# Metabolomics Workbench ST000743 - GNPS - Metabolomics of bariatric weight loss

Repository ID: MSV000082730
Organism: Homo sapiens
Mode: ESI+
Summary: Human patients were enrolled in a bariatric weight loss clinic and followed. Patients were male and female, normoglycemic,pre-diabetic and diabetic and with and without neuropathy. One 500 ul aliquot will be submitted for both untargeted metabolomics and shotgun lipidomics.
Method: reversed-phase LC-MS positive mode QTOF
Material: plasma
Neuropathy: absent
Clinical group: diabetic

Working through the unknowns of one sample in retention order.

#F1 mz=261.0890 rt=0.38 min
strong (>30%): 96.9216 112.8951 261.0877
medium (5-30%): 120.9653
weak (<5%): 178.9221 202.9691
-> Reads as inorganic or metal-containing ion.

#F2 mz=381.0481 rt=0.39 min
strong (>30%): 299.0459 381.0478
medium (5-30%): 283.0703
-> Mass differences fit H3PO4 to 283.0703. Tentative formulas, best first: C11H20NaO9P2+ (69% of fragment height). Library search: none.

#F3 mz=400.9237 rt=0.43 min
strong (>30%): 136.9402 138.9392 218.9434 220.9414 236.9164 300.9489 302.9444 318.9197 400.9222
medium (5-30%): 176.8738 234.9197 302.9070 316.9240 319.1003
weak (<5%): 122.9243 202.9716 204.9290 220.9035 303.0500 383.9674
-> Reads as inorganic or metal-containing ion.

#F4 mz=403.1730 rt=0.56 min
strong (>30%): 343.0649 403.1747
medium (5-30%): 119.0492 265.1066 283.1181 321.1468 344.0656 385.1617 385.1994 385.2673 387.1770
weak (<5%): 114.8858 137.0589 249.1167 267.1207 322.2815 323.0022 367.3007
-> Tentative composition C22H27O7+. This scan alone may not settle the call.

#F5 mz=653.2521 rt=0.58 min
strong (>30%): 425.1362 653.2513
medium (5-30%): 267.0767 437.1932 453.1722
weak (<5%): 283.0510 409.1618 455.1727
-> Tentative formulas, best first: C25H41N4O16+ (89% of fragment height). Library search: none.

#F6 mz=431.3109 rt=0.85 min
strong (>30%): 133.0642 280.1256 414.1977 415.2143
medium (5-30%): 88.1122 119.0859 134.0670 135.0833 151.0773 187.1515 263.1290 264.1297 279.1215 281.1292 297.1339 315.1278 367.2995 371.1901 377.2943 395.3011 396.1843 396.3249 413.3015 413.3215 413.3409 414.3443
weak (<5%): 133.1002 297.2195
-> Mass differences fit H2O to 413.3015. Fragments with one fitting formula: 119.0859 C9H11+, 88.1122 C5H14N+. No confident formula. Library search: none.

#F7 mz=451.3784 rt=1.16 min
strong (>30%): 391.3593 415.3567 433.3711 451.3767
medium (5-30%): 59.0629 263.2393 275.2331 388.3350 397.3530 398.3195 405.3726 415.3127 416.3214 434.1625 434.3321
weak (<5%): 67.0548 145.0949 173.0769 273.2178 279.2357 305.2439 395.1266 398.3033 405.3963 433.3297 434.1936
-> Mass differences fit 2 H2O to 415.3567, CH2O2 to 405.3726. No confident formula. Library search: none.

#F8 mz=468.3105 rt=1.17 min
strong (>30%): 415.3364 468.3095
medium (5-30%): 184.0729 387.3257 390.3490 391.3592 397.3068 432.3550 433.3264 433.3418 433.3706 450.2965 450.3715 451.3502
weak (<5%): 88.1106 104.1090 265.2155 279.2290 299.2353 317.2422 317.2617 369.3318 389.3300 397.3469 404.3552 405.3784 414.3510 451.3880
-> Tentative composition C22H47NO7P+.

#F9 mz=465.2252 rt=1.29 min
strong (>30%): 465.2226 [precursor]
medium (5-30%): 405.1658 [C23H26NaO5+ (C3H8O lost)] 429.3384
weak (<5%): 59.0613 233.1169 [C14H17O3+] 301.1421 317.2473 394.3267 401.3367 402.3380 411.3197 411.3470 412.3205 430.3327 430.3560 447.3449 447.3633 448.1703 448.2072 448.3558
-> Tentative composition C26H34NaO6+. This ion alone may not settle the call.

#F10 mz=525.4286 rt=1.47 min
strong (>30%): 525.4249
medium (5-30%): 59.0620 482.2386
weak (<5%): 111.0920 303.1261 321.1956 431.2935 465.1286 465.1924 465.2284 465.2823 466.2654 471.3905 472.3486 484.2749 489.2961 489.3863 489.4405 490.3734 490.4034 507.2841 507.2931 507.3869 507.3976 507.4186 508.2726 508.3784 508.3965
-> Mass differences fit H2O to 507.4186. Fragments with one fitting formula: 111.0920 C6H11N2+. No confident formula. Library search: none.

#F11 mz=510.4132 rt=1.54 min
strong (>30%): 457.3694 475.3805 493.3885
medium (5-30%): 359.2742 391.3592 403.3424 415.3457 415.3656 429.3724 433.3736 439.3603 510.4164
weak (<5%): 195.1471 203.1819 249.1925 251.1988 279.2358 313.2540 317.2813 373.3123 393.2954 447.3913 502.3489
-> Mass differences fit NH3 to 493.3885. Tentative formulas, best first: C30H56NO5+ (70% of fragment height). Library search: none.

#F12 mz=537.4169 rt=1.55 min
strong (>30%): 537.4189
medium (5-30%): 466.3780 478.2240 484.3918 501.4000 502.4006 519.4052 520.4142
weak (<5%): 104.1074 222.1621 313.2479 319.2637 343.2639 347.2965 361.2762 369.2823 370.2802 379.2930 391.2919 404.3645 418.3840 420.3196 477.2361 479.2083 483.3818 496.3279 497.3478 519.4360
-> Mass differences fit H2O to 519.4052. Fragments with one fitting formula: 104.1074 C5H14NO+. No confident formula. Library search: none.

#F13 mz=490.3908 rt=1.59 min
strong (>30%): 251.2001 [C16H27O2+] 455.3563 473.3650 [C30H49O4+ (NH3 lost)] 490.3835 [precursor]
medium (5-30%): 59.0606 95.0854 [C7H11+] 105.0684 137.1295 147.1204 195.1329 215.1759 223.1581 [C13H21NO2+•] 233.1871 240.1683 249.1854 [C16H25O2+] 277.2250 321.2391 389.2798 409.3405 416.2111 431.2041 437.3284 437.3502 [C26H47NO4+•] 455.3330 472.3494 473.2409 473.2517 488.7566
-> Tentative composition C30H52NO4+.

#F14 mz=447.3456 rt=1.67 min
strong (>30%): 447.3475 [precursor]
medium (5-30%): 411.3229 [C28H43O2+ (2 H2O lost)] 429.3393 [C28H45O3+ (H2O lost)]
weak (<5%): 131.0847 [C10H11+] 133.1023 145.1010 [C11H13+] 189.1589 211.1462 241.1895 243.1658 245.1891 [C17H25O+] 267.1673 299.2378 [C21H31O+] 301.2456 305.2462 [C20H33O2+] 313.2109 315.2746 341.2520 359.2575 [C23H35O3+ (C5H12O lost)] 365.1306 365.3156 387.3229 387.3432 393.3114 401.3337 401.3428 [C27H45O2+ (CH2O2 lost)] 401.3563 430.3293
-> Tentative composition C28H47O4+.
Ranked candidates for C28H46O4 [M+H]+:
  Ganocalidophin C, CC(CCC(C)C(C)(C)O)C1CCC2(O)C3=CC(=O)C4CC(O)CCC4(C)C3CCC12C, p=0.10
  CC(C)C(C)CCC(C)C1CCC2(O)C3=CC(=O)C4CC(O)C(O)CC4(C)C3CCC12C, p=0.08
  CC(C)CC1C(=O)C2C3CCC(C(C)CCC(=O)O)C3(C)CCC2C2(C)CCC(O)CC12, p=0.03
  none of these, p=0.79

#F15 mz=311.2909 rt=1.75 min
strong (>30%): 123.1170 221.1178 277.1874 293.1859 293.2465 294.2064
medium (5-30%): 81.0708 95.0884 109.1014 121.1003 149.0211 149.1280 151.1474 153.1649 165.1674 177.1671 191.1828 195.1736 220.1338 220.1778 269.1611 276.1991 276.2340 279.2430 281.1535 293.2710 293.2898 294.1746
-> Fragments with one fitting formula: 109.1014 C8H13+, 81.0708 C6H9+. No confident formula. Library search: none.

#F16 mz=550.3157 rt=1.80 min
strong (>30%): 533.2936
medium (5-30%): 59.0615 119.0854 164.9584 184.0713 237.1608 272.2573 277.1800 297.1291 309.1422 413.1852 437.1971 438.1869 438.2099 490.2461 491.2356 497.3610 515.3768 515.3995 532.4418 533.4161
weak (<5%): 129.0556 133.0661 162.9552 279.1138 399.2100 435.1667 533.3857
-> Fragments with one fitting formula: 119.0854 C9H11+, 59.0615 C2H7N2+. No confident formula. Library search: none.

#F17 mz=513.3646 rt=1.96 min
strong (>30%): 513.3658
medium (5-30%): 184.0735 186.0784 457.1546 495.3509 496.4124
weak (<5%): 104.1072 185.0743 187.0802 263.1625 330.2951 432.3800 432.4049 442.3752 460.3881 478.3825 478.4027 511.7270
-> Mass differences fit H2O to 495.3509. Fragments with one fitting formula: 104.1072 C5H14NO+. No confident formula. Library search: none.

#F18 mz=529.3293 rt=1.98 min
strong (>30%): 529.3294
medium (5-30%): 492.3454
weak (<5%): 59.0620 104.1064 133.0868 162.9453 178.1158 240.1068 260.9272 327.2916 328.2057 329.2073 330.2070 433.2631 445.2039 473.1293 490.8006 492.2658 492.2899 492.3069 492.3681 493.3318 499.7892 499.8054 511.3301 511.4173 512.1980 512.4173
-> Fragments with one fitting formula: 133.0868 C6H13O3+, 104.1064 C5H14NO+. Commonly read as 133.0868 (polyethylene glycol unit), 104.1064 (choline), though other structures fit. No confident formula. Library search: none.

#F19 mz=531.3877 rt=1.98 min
strong (>30%): 531.3909 [precursor]
medium (5-30%): 119.0858 [C9H11+]
weak (<5%): 133.0651 [C9H9O+] 235.1490 243.1058 [C8H19O8+] 263.1259 307.1232 397.2021 411.1798 472.2951
-> Ion C27H56NaO8+, likely [M+Na]+ of C27H56O8; structure open. This ion alone may not settle the call.
